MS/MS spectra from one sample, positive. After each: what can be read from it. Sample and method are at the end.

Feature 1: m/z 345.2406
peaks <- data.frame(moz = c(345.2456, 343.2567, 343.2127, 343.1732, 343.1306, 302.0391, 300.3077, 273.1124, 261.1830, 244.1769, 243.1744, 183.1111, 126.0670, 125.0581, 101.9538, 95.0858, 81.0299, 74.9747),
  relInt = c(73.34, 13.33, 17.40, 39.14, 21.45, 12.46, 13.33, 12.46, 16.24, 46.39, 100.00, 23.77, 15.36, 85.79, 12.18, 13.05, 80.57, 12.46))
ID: Small ions: 95.0858 C7H11+. It comes off at 827 s.

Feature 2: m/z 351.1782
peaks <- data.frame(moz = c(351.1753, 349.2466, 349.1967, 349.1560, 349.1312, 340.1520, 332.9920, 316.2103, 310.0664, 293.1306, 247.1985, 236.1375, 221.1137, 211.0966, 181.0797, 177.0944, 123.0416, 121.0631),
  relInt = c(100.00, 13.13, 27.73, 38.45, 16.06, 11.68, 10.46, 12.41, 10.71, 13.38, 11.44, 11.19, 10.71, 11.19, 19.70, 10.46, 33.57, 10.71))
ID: Tentative composition C17H28NaO6+. The call may need more than this one scan. It comes off at 827 s.

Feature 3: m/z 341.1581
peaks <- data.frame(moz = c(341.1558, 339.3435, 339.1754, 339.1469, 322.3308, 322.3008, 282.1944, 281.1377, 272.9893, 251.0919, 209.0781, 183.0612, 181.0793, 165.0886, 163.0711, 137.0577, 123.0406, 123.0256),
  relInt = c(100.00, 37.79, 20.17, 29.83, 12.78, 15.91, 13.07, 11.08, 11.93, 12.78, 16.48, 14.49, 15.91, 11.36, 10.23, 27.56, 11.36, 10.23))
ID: Tentative composition C15H26NaO7+. The call may need more than this one scan. It comes off at 828 s.

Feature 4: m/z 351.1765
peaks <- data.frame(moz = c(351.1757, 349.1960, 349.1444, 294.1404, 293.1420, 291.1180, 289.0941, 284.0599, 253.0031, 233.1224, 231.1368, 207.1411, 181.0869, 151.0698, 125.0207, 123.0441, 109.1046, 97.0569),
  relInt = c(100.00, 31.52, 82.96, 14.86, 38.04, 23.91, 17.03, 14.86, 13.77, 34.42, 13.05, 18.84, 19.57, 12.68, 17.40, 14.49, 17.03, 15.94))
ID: Tentative composition C17H28NaO6+. The call may need more than this one scan. Some main peaks are unassigned, so the spectrum may be mixed. It comes off at 829 s.

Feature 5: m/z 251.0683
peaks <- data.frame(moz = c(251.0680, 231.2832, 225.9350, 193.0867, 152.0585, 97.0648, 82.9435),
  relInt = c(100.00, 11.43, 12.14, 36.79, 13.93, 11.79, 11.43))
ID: Tentative composition C14H12NaO3+. Another ion of the same compound would help confirm this. It comes off at 831 s.

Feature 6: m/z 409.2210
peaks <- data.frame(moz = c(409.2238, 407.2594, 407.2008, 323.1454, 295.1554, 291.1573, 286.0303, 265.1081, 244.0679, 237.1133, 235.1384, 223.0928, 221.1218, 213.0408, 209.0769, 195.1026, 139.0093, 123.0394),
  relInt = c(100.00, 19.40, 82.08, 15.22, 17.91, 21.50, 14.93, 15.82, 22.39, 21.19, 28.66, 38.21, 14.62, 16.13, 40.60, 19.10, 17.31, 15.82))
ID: Not annotated. It comes off at 836 s.

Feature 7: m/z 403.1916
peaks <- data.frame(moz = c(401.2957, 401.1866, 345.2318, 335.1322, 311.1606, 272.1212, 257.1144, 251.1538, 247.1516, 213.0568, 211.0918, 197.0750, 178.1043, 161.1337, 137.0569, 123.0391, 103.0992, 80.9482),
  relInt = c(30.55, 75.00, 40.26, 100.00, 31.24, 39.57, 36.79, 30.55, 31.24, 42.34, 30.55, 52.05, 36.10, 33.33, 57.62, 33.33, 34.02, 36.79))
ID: No annotation. It comes off at 836 s.

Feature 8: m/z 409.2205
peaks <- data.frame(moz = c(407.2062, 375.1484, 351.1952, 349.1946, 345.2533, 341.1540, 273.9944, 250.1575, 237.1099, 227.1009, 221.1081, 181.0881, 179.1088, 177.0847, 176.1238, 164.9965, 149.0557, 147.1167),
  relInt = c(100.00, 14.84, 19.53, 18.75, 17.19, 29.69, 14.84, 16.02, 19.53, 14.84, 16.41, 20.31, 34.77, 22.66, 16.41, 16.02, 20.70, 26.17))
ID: Small ions: 147.1167 C11H15+. It comes off at 837 s.

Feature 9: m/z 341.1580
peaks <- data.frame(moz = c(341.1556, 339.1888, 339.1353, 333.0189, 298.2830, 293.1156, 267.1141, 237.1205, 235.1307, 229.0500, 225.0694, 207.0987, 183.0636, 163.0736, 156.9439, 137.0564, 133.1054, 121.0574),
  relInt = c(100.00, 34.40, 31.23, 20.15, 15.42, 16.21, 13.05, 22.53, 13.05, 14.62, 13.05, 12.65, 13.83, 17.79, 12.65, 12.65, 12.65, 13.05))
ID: Unassigned. It comes off at 838 s.

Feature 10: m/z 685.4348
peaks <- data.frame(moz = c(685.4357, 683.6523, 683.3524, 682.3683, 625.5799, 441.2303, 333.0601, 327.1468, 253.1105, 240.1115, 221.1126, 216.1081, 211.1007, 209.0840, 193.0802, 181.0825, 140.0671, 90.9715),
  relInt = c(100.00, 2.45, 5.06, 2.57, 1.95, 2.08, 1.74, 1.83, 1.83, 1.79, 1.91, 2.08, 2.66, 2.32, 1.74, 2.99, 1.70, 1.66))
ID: Tentative composition C42H63NaO4P+. Another ion of the same compound would help confirm this. It comes off at 840 s.

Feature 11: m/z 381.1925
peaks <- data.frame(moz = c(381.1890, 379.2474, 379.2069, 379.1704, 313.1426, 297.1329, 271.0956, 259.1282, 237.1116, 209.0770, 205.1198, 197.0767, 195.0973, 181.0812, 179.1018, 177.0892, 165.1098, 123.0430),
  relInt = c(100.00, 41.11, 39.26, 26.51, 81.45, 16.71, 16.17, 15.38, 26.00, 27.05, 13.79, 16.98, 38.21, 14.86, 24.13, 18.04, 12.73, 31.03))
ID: Tentative composition C20H29O7+. A better scan would help confirm this. Some main peaks are unassigned, so the spectrum may be mixed. It comes off at 840 s.

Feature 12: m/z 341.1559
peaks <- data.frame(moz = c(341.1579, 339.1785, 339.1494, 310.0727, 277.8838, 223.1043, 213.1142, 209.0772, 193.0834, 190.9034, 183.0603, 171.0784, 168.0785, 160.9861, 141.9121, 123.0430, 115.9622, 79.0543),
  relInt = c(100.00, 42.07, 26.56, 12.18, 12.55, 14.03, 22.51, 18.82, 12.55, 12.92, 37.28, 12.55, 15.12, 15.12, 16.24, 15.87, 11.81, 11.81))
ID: Tentative composition C15H26NaO7+. The call may need more than this one scan. It comes off at 840 s.

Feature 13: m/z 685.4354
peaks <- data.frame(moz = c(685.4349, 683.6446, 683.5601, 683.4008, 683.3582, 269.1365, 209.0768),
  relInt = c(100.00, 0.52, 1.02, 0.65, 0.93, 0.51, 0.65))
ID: The ion is C42H63NaO4P+. Another ion of the same compound would help confirm this. It comes off at 841 s.

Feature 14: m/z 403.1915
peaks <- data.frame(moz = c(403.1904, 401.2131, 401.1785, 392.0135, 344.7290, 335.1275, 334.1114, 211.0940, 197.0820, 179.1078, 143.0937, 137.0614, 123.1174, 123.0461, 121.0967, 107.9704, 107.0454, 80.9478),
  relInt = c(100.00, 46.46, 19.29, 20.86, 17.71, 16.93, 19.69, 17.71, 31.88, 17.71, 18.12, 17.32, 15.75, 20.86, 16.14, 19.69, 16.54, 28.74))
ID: Losses from the precursor: C5H8 to 335.1275. Small ions: 123.1174 C9H15+, 121.0967 C4H13N2O2+. It comes off at 841 s.

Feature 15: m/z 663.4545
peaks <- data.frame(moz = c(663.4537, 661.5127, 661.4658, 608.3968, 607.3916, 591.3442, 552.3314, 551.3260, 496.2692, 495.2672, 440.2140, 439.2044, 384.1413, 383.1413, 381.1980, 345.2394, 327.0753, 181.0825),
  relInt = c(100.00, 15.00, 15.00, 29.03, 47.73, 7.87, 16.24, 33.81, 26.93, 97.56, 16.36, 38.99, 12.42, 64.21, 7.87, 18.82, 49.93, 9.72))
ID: [M+H]+ of C42H63O4P, probably Tris(2,4-di-tert-butylphenyl)phosphate, CC(C)(C)c1ccc(OP(=O)(Oc2ccc(C(C)(C)C)cc2C(C)(C)C)Oc2ccc(C(C)(C)C)cc2C(C)(C)C)c(C(C)(C)C)c1. Class: Organic phosphoric acids and derivatives. Confidence 0.79. It comes off at 842 s.
Chance of each structure for C42H63O4P [M+H]+: Tris(2,4-di-tert-butylphenyl)phosphate, CC(C)(C)c1ccc(OP(=O)(Oc2ccc(C(C)(C)C)cc2C(C)(C)C)Oc2ccc(C(C)(C)C)cc2C(C)(C)C)c(C(C)(C)C)c1, p=0.79; not listed, p=0.21
Assigned peaks: m/z 663.4537 C42H64O4P+ precursor; m/z 608.3968 C38H57O4P+•; m/z 607.3916 C38H56O4P+ (loss of C4H8); m/z 551.3260 C34H48O4P+ (loss of C8H16); m/z 495.2672 C30H40O4P+ (loss of C12H24); m/z 439.2044 C26H32O4P+; m/z 383.1413 C22H24O4P+

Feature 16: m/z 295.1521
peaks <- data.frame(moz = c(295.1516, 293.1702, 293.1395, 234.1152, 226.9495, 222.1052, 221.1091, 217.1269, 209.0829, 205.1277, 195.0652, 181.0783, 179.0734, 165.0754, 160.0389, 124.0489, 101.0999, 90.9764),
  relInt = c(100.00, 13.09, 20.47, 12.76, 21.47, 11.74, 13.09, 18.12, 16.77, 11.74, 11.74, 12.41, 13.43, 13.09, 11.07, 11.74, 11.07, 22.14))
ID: Tentative composition C16H23O5+. The call may need more than this one scan. It comes off at 843 s.

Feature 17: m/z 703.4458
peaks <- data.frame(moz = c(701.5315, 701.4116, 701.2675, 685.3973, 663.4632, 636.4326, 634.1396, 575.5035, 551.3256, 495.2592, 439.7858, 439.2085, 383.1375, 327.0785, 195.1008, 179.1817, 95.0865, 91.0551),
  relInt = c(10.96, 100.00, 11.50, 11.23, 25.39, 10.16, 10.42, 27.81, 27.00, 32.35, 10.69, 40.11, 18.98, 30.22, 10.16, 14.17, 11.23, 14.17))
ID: Small ions: 95.0865 C7H11+, 91.0551 C7H7+. It comes off at 846 s.

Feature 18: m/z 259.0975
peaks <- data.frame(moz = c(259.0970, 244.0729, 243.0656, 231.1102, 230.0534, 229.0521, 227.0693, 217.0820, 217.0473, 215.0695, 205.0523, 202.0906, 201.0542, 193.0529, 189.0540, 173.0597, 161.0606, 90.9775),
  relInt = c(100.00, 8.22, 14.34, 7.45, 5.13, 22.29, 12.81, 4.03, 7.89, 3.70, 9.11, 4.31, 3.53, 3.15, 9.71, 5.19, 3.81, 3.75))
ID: The ion is C15H15O4+. A better scan would help confirm this. It comes off at 847 s.

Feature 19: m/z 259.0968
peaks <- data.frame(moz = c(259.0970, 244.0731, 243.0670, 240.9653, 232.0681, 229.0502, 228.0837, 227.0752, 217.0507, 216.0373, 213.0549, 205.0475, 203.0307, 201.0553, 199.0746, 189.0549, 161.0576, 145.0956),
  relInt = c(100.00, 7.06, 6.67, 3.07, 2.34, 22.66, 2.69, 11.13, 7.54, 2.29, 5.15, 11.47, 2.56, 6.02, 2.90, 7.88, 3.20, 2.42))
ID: The ion is C15H15O4+. A better scan would help confirm this. Confidence 0.98. It comes off at 848 s.
Chance of each structure for C15H14O4 [M+H]+: Alloxanthoxyletin, COc1cc2oc(=O)ccc2c2c1C=CC(C)(C)O2, p=0.04; 6-methoxy-8,8-dimethyl-2H,8H-pyrano[3,2-g]chromen-2-one, COC1=CC(C)(C)Oc2cc3oc(=O)ccc3cc21, p=0.04; Xanthoxyletin, COc1c2c(cc3oc(=O)ccc13)OC(C)(C)C=C2, p=0.03; not listed, p=0.89
Assigned peaks: m/z 259.0970 C15H15O4+ precursor; m/z 244.0731 C14H12O4+•; m/z 229.0502 C13H9O4+ (loss of C2H6); m/z 217.0507 C12H9O4+ (loss of C3H6); m/z 213.0549 C13H9O3+ (loss of C2H6O); m/z 201.0553 C12H9O3+ (loss of C3H6O); m/z 199.0746 C13H11O2+ (loss of C2H4O2); m/z 189.0549 C11H9O3+ (loss of C4H6O)

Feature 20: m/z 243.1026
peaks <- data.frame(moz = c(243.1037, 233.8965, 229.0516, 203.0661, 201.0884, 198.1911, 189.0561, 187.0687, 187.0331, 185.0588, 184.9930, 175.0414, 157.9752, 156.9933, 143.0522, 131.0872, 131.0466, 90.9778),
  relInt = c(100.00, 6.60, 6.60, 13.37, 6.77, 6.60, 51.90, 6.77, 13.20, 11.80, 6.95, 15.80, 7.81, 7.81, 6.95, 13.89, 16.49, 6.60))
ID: Unassigned. It comes off at 849 s.

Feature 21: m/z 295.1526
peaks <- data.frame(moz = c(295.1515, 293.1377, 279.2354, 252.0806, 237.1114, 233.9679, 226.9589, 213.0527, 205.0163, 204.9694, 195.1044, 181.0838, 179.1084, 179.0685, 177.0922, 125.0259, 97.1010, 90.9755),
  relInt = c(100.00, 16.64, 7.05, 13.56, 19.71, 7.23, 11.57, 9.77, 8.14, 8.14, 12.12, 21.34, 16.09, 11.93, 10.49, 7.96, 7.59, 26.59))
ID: Small ions: 97.1010 C7H13+. It comes off at 849 s.

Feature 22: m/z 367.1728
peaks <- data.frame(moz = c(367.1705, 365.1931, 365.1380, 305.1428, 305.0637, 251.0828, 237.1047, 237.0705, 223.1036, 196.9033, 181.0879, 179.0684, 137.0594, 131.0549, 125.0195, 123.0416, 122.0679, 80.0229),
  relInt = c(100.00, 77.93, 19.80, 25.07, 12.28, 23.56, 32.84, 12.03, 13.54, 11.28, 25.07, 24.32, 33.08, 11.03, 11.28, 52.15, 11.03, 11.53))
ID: Tentative composition C17H28NaO7+. The call may need more than this one scan. It comes off at 849 s.

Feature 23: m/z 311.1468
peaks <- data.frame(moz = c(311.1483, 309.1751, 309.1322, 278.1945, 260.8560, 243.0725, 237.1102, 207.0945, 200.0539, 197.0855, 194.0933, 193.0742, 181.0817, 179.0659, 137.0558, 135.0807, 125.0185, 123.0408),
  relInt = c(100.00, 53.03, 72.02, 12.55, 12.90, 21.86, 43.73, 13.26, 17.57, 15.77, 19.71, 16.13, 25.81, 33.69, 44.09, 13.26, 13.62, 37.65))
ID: Tentative composition C14H24NaO6+. A better scan would help confirm this. It comes off at 850 s.

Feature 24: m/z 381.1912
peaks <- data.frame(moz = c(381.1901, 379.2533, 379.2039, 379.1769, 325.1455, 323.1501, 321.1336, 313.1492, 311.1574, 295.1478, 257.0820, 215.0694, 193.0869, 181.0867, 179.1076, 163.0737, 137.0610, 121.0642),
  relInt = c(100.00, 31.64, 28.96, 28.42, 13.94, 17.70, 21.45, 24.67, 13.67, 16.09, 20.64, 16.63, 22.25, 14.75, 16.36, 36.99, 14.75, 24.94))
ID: Tentative composition C20H29O7+. It comes off at 850 s.

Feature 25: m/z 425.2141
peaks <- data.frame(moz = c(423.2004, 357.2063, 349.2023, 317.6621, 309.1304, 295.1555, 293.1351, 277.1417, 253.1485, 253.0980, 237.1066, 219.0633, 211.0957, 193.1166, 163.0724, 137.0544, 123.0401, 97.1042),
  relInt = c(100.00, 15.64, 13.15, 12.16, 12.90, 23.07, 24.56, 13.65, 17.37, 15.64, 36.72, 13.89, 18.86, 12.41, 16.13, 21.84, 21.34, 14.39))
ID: Tentative composition C20H34NaO8+. The call may need more than this one scan. It comes off at 851 s.

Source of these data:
Organism: Citrus sinensis
Acquired on: maXis 4G
Preparation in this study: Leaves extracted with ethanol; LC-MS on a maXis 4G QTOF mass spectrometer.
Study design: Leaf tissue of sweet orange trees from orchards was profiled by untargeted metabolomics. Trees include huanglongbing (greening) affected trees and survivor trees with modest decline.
Extract: ethanol
Material: leaf
Method: maXis 4G LC-MS
Dataset: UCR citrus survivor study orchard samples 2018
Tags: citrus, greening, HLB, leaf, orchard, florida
